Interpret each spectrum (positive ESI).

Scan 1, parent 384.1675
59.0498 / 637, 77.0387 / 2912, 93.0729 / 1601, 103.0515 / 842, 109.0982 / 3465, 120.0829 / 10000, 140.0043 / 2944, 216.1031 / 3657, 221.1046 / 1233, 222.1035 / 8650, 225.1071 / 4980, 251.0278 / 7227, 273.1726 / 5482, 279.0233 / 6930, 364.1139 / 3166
Fragments with one fitting formula: 77.0387 C6H5+, 59.0498 C3H7O+. Formula: undetermined. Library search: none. RT 18.7 min.

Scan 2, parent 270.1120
51.0238 / 467 (C4H3+), 51.0334 / 622, 77.0399 / 4268, 105.0327 / 10000 (C7H5O+), 120.0794 / 1432, 133.0994 / 754, 140.0487 / 6055 (C10H6N+), 167.0590 / 9658 (C8H9NO3+•), 195.0567 / 608, 224.1548 / 1304
Tentatively N-Benzoyl-l-phenylalanine, O=C(NC(Cc1ccccc1)C(=O)O)c1ccccc1 (C16H15NO3, [M+H]+). (p = 0.55). RT 18.8 min.
Possible structures for C16H15NO3 [M+H]+ (probability): N-Benzoyl-l-phenylalanine, O=C(NC(Cc1ccccc1)C(=O)O)c1ccccc1, p=0.55; something else, p=0.45

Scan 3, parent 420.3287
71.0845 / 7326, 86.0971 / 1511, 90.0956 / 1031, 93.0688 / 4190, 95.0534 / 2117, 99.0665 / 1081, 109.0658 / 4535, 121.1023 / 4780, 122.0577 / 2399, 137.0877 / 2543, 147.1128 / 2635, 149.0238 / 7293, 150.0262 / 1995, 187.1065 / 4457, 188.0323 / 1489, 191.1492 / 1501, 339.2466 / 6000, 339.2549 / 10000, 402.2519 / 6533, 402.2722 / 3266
Fragments with one fitting formula: 147.1128 C6H15N2O2+, 121.1023 C9H13+, 109.0658 C7H9O+, 86.0971 C5H12N+. Formula: undetermined. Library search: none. RT 18.8 min.

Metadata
Source given for the study: vinegar
Acquired on: Agilent 5977B,  TripleTOF5600
Material: commercial vinegar
Dataset: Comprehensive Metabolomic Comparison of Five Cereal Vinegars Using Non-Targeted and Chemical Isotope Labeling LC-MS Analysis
Tags: GC-MS, LC-MS
Repository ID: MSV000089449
